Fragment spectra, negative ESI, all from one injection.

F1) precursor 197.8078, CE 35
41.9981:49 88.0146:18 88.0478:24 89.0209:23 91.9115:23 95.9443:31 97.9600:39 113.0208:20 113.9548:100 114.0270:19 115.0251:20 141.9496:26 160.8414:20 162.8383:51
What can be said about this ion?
Likely inorganic or metal-containing ion. A better scan would help confirm this. Estimated probability 0.78. Retention time: 99 s.

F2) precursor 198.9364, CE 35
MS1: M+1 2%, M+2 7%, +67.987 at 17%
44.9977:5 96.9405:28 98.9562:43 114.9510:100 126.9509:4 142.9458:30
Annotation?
Likely inorganic or metal-containing ion. Estimated probability 0.80. Retention time: 101 s.

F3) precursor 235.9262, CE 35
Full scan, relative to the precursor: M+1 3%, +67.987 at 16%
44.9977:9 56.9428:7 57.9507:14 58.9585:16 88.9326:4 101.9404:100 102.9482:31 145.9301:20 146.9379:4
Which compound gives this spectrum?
Likely inorganic or metal-containing ion. Estimated probability 0.80. Retention time: 101 s.

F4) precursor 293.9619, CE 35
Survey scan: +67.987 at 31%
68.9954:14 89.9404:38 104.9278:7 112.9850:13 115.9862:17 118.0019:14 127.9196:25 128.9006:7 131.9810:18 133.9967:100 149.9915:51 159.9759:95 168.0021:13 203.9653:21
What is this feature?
Likely inorganic or metal-containing ion. Estimated probability 0.80. Retention time: 101 s.

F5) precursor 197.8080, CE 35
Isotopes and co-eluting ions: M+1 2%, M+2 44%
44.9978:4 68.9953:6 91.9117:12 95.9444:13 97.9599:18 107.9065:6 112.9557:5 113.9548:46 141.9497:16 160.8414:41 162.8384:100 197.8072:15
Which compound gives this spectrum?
Likely inorganic or metal-containing ion. Estimated probability 0.80. Retention time: 102 s.

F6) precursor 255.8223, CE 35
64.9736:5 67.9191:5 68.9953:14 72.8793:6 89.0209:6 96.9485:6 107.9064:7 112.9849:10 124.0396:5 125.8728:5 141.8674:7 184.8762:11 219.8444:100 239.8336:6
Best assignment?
Likely inorganic or metal-containing ion. Estimated probability 0.80. Retention time: 103 s.

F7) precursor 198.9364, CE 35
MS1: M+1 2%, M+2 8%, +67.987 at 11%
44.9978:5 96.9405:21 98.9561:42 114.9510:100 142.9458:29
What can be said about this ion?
Likely inorganic or metal-containing ion. Estimated probability 0.80. Retention time: 104 s.

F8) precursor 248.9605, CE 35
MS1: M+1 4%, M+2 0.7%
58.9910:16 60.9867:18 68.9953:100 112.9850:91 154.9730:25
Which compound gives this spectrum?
Ion formula probably C4F6NaO4-. Another ion of the same compound would help confirm this. Estimated probability 0.83. Retention time: 104 s.
Peaks:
  154.9730 C2F4NaO2-
  112.9850 C2F3O2-
  68.9953 CF3-

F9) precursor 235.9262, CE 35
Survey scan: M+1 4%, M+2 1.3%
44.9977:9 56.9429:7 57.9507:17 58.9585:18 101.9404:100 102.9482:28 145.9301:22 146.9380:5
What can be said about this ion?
Likely inorganic or metal-containing ion. Estimated probability 0.80. Retention time: 104 s.

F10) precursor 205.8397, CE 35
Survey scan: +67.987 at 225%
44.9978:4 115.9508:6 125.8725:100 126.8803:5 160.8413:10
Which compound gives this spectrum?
Likely inorganic or metal-containing ion. Estimated probability 0.80. Retention time: 105 s.

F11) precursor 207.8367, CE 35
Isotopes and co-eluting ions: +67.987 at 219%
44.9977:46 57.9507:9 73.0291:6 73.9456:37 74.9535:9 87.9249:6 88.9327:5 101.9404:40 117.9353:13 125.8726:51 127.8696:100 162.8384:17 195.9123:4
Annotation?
Likely inorganic or metal-containing ion. Estimated probability 0.80. Retention time: 105 s.

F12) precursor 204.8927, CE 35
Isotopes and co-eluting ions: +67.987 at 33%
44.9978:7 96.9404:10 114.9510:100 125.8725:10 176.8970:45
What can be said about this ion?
Likely inorganic or metal-containing ion. Estimated probability 0.80. Retention time: 105 s.

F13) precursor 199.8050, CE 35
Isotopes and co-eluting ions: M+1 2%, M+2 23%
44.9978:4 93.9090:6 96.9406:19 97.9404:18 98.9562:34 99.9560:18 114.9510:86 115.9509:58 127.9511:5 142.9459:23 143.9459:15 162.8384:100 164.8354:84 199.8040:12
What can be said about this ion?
Likely inorganic or metal-containing ion. Estimated probability 0.80. Retention time: 105 s.

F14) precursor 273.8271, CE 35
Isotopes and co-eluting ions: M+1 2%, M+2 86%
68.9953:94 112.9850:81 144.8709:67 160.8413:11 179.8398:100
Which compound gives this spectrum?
Likely inorganic or metal-containing ion. Estimated probability 0.80. Retention time: 105 s.

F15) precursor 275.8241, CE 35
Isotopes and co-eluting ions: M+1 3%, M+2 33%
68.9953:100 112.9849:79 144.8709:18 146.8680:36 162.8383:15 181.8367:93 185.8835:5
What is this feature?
Likely inorganic or metal-containing ion. Estimated probability 0.80. Retention time: 106 s.

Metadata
Source: Homo sapiens
MS platform: Thermo Orbitrap Fusion Lumos Tribrid
Time: day 28 after CAR T infusion
Method: reversed-phase negative
Clinical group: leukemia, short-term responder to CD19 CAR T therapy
Treatment: CD19 CAR T cell therapy
Material: bone marrow serum
This injection: sample source: Bone marrow serum
Project: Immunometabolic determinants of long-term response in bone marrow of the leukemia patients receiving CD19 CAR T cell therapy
